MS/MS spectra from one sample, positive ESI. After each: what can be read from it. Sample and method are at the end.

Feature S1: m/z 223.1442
108.0443[100](C6H6NO+) 223.1439[45](C12H19N2O2+ (precursor)) 178.0498[41] 155.9747[32] 200.9722[28] 206.0447[22] 176.1070[21](C11H14NO+ (CH5NO lost)) 120.0808[21](C8H10N+) 177.9564[18] 134.0601[12](C8H8NO+ (C4H11NO lost))
Annotation: Tentative composition C12H19N2O2+. This scan alone may not settle the call. tR 0.6 min.

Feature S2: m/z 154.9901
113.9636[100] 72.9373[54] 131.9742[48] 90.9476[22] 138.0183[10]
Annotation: Reads as inorganic or metal-containing ion. tR 0.6 min.

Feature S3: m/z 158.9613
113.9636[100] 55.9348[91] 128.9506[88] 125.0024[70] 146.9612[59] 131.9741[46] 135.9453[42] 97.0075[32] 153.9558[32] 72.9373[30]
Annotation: Reads as inorganic or metal-containing ion. tR 0.7 min.

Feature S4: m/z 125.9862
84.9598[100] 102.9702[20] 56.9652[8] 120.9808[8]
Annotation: Probably not a sample metabolite as such: calcium adduct ion, CaC3H4NO2+. tR 0.7 min.

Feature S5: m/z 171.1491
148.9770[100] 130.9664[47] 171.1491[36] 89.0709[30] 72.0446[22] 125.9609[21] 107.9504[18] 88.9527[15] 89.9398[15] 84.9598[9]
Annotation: Tentative composition C9H19N2O+. Much of the strong signal is not assigned to this ion. tR 0.7 min.

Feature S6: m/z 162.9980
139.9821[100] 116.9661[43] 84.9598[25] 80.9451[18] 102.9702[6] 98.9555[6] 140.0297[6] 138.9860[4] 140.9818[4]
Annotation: Reads as inorganic or metal-containing ion. tR 0.7 min.

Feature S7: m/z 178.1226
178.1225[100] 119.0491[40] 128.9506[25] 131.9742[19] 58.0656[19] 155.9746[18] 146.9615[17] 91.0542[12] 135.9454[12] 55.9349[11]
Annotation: Likely formula C11H16NO ([M]+, ion C11H16NO+). tR 0.7 min.

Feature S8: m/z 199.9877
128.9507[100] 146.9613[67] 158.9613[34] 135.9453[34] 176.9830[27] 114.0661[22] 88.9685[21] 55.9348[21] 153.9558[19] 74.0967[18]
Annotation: Reads as inorganic or metal-containing ion. tR 0.8 min.

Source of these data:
Organism or sample type: Mus musculus
MS platform: Q Exactive
Preparation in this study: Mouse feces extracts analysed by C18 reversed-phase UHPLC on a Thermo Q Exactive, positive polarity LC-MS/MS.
Study design: Fecal metabolomics of mice on different diets (high-fat, low-fat, normal chow) comparing wild type with Fpr1 knockout mice, plus ob/ob mice. The study asks how Fpr1 loss and diet shape the gut metabolome in type 2 diabetes models.
This injection: genotype: wild type; material: feces; medium: normal chow diet
Title: SEED - Fpr1
Tags: Type 2 Diabetes, High Fat Diet, Metabolomics, Fpr1
Repository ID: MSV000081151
